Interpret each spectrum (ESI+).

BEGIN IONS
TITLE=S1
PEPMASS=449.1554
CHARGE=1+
84.0449 13 C4H6NO+
123.0455 7
130.0499 69 C5H8NO3+
131.0547 5
139.0409 6
147.0762 100 C5H11N2O3+
148.0818 6
151.0388 26 C8H7O3+
249.1612 13
303.0859 44 C16H15O6+
304.0897 8
END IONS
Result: Ion C21H25N2O9+, likely [M+H]+ of C21H24N2O9; structure open. (p = 0.88). RT 1.3 min.
Possible structures for C21H24N2O9 [M+H]+ (probability): NC(=O)CCC(NCc1c(O)cc(O)c2c1OC(c1ccc(O)c(O)c1)C(O)C2)C(=O)O (in silico), p=0.15; none of these, p=0.85

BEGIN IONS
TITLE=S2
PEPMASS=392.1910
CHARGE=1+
85.0289 5 C4H5O2+
107.0495 12 C7H7O+
135.0804 7 C9H11O+
149.0233 74 C8H5O3+
150.0267 12
163.0752 37 C10H11O2+
164.0788 5
167.0340 7 C8H7O4+
167.0701 65 C9H11O3+
168.0735 8
195.1014 34 C11H15O3+
196.1047 6
213.1119 100 C11H17O4+
214.1152 14
END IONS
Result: [M+NH4]+ of C17H26O9; a weak lead is Dihydrosyringin, COc1cc(CCCO)cc(OC)c1OC1OC(CO)C(O)C(O)C1O or something close to it. Class: Organooxygen compounds. (p = 0.62). RT 1.8 min.
Possible structures for C17H26O9 [M+NH4]+ (probability): Dihydrosyringin, COc1cc(CCCO)cc(OC)c1OC1OC(CO)C(O)C(O)C1O, p=0.62; none of these, p=0.38

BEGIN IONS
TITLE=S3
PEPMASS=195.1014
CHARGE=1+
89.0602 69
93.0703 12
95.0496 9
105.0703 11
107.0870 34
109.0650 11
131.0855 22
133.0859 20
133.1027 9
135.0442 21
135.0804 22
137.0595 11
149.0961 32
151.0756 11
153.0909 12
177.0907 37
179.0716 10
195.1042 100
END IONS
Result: Neutral losses: H2O to 177.0907, CH2O2 to 149.0961, C2H4O2 to 135.0804, CH2O2 + H2O to 131.0855. Low-mass fragments fit 149.0961 C10H13O+, 135.0804 C9H11O+, 131.0855 C10H11+, 109.0650 C7H9O+, 105.0703 C8H9+, 95.0496 C6H7O+, 93.0703 C7H9+, 89.0602 C4H9O2+. No confident formula. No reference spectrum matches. RT 1.4 min.

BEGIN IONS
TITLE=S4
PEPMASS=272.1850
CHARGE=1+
81.0704 9 C6H9+
84.0813 7 C5H10N+
86.0969 4 C5H12N+
95.0495 4 C6H7O+
115.0390 7 C5H7O3+
123.1169 25 C9H15+
140.1069 4 C8H14NO+
140.1433 10 C9H18N+
153.0908 6 C9H13O2+
158.1174 4 C8H16NO2+
185.0809 4 C9H13O4+ (loss of C5H13N)
189.1117 4 C9H17O4+ (loss of C5H9N)
210.1485 5 C12H20NO2+ (loss of C2H6O2)
228.1592 86 C12H22NO3+ (loss of C2H4O)
229.1626 7
272.1853 100 precursor
END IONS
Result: Ion formula probably C14H26NO4+. (p = 0.87). RT 1.9 min.

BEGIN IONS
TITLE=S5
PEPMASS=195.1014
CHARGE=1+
89.0602 24
95.0496 10 C6H7O+
107.0495 19 C7H7O+ (loss of C4H8O2)
107.0858 8 C8H11+ (loss of C3H4O3)
125.0598 12 C7H9O2+ (loss of C4H6O)
133.1012 8
135.0804 14 C9H11O+ (loss of C2H4O2)
137.0598 9 C8H9O2+ (loss of C3H6O)
137.0960 9 C9H13O+ (loss of C2H2O2)
138.0662 15
151.0389 32 C8H7O3+ (loss of C3H8)
152.0469 8
163.0752 14 C10H11O2+ (loss of CH4O)
167.0703 17 C9H11O3+ (loss of C2H4)
179.0337 8
179.0700 13 C10H11O3+ (loss of CH4)
182.0573 100
195.1019 16 precursor
END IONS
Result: Ion formula C11H15O3+; adduct and structure open. (p = 1.00). RT 1.8 min.

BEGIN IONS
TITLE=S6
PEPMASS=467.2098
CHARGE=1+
305.1564 85 C12H26NaO7+
306.1597 15
467.2091 100 precursor
END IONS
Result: Ion C18H36NaO12+, likely [M+Na]+ of C18H36O12; structure open. (p = 0.77). RT 1.5 min.
Possible structures for C18H36O12 [M+Na]+ (probability): OCCOCCOCCOCCOCCOCCOC1OC(CO)C(O)C(O)C1O (in silico), p=0.16; none of these, p=0.84

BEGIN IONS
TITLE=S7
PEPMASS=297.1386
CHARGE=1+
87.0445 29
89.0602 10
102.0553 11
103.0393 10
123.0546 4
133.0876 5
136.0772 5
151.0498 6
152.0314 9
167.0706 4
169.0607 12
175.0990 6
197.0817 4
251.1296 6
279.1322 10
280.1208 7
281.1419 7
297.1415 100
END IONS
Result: Low-mass fragments fit 103.0393 C4H7O3+, 102.0553 C4H8NO2+, 89.0602 C4H9O2+, 87.0445 C4H7O2+. No confident formula. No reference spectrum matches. RT 1.5 min.

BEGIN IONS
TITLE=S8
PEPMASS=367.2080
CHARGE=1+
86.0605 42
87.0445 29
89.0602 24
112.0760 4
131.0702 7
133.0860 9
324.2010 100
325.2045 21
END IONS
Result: Low-mass fragments fit 131.0702 C6H11O3+, 89.0602 C4H9O2+, 87.0445 C4H7O2+, 86.0605 C4H8NO+. No confident formula. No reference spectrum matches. RT 1.7 min.

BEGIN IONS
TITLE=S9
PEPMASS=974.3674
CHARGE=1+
97.0287 5 C5H5O2+
115.0392 9 C5H7O3+
133.0495 6 C5H9O4+
153.0545 10 C8H9O3+
167.0724 4
185.0807 100 C9H13O4+
186.0842 9
194.0572 6
197.0807 7 C10H13O4+
209.0807 22 C11H13O4+
227.0911 15 C11H15O5+
251.0912 5 C13H15O5+
263.0911 5 C14H15O5+
281.1015 17 C14H17O6+
299.1127 5 C14H19O7+
317.1228 6 C14H21O8+
498.1485 7 C36H20NO2+
END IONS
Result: Ion formula probably C40H64NO26+. (p = 0.67). RT 1.9 min.

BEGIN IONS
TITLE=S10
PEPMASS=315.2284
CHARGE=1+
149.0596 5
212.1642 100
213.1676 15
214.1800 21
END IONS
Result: Ranked ion formulas (unconfirmed): C16H31N2O4+, score 0.51. Top candidate: [M+H]+ of C16H30N2O4. Under C16H31N2O4+: fragment formulas: 214.1800 C12H24NO2+, 212.1642 C12H22NO2+, 149.0596 C9H9O2+. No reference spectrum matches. RT 2.0 min.

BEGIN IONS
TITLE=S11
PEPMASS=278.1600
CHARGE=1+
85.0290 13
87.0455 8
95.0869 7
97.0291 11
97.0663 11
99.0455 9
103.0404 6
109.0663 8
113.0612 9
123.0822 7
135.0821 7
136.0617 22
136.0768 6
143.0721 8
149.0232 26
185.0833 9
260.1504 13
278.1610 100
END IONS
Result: Ion formula probably C12H24NO6+. Another ion of the same compound would help confirm this. RT 2.0 min.

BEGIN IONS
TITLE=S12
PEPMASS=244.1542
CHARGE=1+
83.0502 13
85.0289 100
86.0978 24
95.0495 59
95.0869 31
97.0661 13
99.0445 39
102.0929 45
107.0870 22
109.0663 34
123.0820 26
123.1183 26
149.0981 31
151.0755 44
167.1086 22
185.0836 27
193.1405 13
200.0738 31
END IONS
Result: Ion formula probably C12H22NO4+. This scan alone may not settle the call. RT 1.4 min.

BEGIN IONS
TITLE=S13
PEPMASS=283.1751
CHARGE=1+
89.0601 100 C4H9O2+ (*CCOCCO)
90.0635 4
99.0443 4 C5H7O2+
103.0393 5 C4H7O3+
133.0858 49
148.0754 6
177.1118 11 C8H17O4+ (*CCOCCOCCOCCO)
225.0902 10
225.1099 6
239.1484 8 C10H23O6+ (loss of C2H4O)
247.1325 5
253.0851 25
265.1411 9
267.1560 5
283.1748 7 precursor
END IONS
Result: Likely Hexaethylene glycol, OCCOCCOCCOCCOCCOCCO (C12H26O7, [M+H]+). Class: Organooxygen compounds. (p = 0.83). RT 1.7 min.
Possible structures for C12H26O7 [M+H]+ (probability): Hexaethylene glycol, OCCOCCOCCOCCOCCOCCO, p=0.83; none of these, p=0.17

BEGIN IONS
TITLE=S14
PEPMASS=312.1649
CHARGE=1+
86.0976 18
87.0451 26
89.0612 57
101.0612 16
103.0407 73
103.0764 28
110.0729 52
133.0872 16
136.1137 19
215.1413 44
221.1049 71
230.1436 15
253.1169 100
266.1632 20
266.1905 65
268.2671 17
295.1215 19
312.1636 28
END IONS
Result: Ion formula probably C12H26NO8+. This spectrum alone may not be enough to confirm it. RT 1.2 min.

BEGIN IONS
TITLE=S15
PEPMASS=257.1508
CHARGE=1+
83.0608 11 C4H7N2+
83.0860 18 C6H11+
84.0449 33 C4H6NO+
95.0496 10 C6H7O+
97.0663 7
99.0445 10 C5H7O2+
101.0712 19 C4H9N2O+
109.0663 8
111.0807 100 C7H11O+
112.0853 11
113.9651 8
114.0927 8
128.1070 19 C7H14NO+
129.0659 40 C5H9N2O2+
130.0499 98 C5H8NO3+
140.0681 53
147.0783 49
212.0401 12
END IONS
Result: Ion formula probably C12H21N2O4+. (p = 0.81). RT 1.5 min.

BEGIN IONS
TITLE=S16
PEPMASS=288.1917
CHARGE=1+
86.0969 7 C5H12N+
111.0441 10 C6H7O2+
113.0711 29 C5H9N2O+
123.0441 73 C7H7O2+
135.0440 39 C8H7O2+
139.0388 48 C7H7O3+
140.1069 19 C8H14NO+
151.0388 17 C8H7O3+
163.0387 22
182.1538 11 C11H20NO+
225.1594 88 C12H21N2O2+ (loss of CH5NO2)
226.1628 13
239.1065 7
253.1539 16 C13H21N2O3+ (loss of H2O + NH3)
254.1419 7
271.1647 100 C13H23N2O4+ (loss of NH3)
272.1682 20
288.1909 11 precursor
END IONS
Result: Ion C13H26N3O4+, likely [M+H]+ of C13H25N3O4; structure open. Class: Carboxylic acids and derivatives. (p = 0.86). RT 1.7 min.
Possible structures for C13H25N3O4 [M+H]+ (probability): Citrulline-C7:0, CCCCCCC(=O)NC(CCCNC(N)=O)C(=O)O (in silico), p=0.10; none of these, p=0.90

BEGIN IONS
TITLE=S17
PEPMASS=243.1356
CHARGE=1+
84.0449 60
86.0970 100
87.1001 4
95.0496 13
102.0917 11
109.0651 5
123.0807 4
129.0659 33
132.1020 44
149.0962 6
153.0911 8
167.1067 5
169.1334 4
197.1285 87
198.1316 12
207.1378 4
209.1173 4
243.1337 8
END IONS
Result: Low-mass fragments fit 149.0962 C10H13O+, 132.1020 C6H14NO2+, 129.0659 C5H9N2O2+, 109.0651 C7H9O+, 102.0917 C5H12NO+, 95.0496 C6H7O+, 86.0970 C5H12N+, 84.0449 C4H6NO+. No confident formula. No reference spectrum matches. RT 1.9 min.

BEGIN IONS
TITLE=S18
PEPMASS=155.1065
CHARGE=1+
79.0548 13 C6H7+ (loss of C3H8O2)
81.0704 23 C6H9+ (loss of C3H6O2)
85.0661 16
90.9481 21
93.0703 25 C7H9+ (loss of C2H6O2)
95.0496 41 C6H7O+ (loss of C3H8O)
95.0859 60 C7H11+ (loss of C2H4O2)
97.0652 100 C6H9O+ (loss of C3H6O)
99.0444 57 C5H7O2+ (loss of C4H8)
109.0650 26 C7H9O+ (loss of C2H6O)
109.1014 28 C8H13+ (loss of CH2O2)
110.0716 43
111.0807 23 C7H11O+ (loss of C2H4O)
113.9638 92
131.9742 38
137.0960 25 C9H13O+ (loss of H2O)
138.0911 16
155.1065 83 precursor
END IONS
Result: Ion C9H15O2+, likely [M+H]+ of C9H14O2; structure open. (p = 0.83). RT 1.6 min.

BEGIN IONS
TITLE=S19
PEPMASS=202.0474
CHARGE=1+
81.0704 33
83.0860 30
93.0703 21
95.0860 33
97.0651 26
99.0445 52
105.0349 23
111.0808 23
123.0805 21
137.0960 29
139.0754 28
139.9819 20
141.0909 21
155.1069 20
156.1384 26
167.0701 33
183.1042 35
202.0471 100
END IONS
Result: Ion formula C9H9NNaO3+; adduct and structure open. Another ion of the same compound would help confirm this. Much of the strong signal is not assigned to this ion. RT 1.7 min.

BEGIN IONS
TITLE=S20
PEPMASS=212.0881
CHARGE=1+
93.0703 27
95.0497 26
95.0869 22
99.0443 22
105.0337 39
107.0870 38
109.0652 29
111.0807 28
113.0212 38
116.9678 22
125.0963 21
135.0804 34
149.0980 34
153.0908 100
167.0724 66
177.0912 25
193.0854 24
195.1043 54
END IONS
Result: Low-mass fragments fit 135.0804 C9H11O+, 111.0807 C7H11O+, 99.0443 C5H7O2+. No confident formula. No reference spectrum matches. RT 1.6 min.

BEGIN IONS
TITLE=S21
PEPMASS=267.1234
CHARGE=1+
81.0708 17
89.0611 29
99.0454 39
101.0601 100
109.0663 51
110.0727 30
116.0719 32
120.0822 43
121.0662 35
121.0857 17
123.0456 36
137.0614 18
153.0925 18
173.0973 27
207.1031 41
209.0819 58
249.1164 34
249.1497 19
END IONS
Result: Neutral losses: C2H4O2 to 207.1031, C6H10O4 to 121.0662. Low-mass fragments fit 101.0601 C5H9O2+. No confident formula. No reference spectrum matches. RT 1.5 min.

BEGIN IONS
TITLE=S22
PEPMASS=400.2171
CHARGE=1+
85.0289 6 C4H5O2+
87.0445 40 C4H7O2+
89.0601 42 C4H9O2+
103.0393 100 C4H7O3+
103.0757 9 C5H11O2+
129.0546 8 C6H9O3+
131.0703 16 C6H11O3+
133.0858 36
147.0650 20 C6H11O4+
177.1121 9 C8H17O4+
191.0939 10 C11H13NO2+•
219.1263 7
235.1174 11 C10H19O6+
279.1432 23 C12H23O7+
309.1537 15 C13H25O8+ (loss of C3H9NO2)
342.1221 7
355.1587 15 C14H27O10+ (loss of C2H7N)
400.2147 24 precursor
END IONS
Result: Ion formula probably C16H34NO10+. (p = 0.68). RT 1.9 min.

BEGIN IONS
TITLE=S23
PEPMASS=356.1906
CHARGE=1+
86.0976 9
87.0453 13
89.0601 25 C4H9O2+
99.0452 5
103.0393 100 C4H7O3+
103.0756 17 C5H11O2+
133.0860 21
147.0671 11
163.0982 8
191.0942 17 C11H13NO2+•
235.1198 8
265.1277 41 C11H21O7+ (loss of C3H9NO2)
266.1360 9
311.1343 23 C12H23O9+ (loss of C2H7N)
356.1884 28 precursor
END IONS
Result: Tentatively CCOC(=O)COCCOCCOCCOCCOCC(=O)O (C14H26O9, [M+NH4]+). Class: Carboxylic acids and derivatives. (p = 0.67). RT 1.7 min.
Possible structures for C14H26O9 [M+NH4]+ (probability): CCOC(=O)COCCOCCOCCOCCOCC(=O)O, p=0.67; none of these, p=0.33

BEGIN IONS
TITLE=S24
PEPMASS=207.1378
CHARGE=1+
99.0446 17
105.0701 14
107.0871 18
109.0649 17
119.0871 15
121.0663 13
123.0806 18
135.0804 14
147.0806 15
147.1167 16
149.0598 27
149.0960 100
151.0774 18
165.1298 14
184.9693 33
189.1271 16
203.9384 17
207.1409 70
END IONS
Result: Neutral losses: H2O to 189.1271, C2H4O2 to 147.1167. Low-mass fragments fit 147.1167 C11H15+, 135.0804 C9H11O+, 123.0806 C8H11O+, 109.0649 C7H9O+, 105.0701 C8H9+, 99.0446 C5H7O2+. No confident formula. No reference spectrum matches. RT 1.5 min.

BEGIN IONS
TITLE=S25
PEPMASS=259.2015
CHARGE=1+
146.0447 5
156.1382 100 C9H18NO+
157.1417 11
END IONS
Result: Ion formula probably C13H27N2O3+. (p = 0.54). RT 1.8 min.
Possible structures for C13H26N2O3 [M+H]+ (probability): 2-[3-(hexanoylamino)propyl-dimethylazaniumyl]acetate, CCCCCC(=O)NCCC[N+](C)(C)CC(=O)[O-], p=0.44; none of these, p=0.56

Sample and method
Source given for the study: environmental samples
Instrument: Q Exactive
Run details: setting: roommates apartment; material: surface swab; extract: 50% ethanol swab
Project: MS Human Habitat Group 4
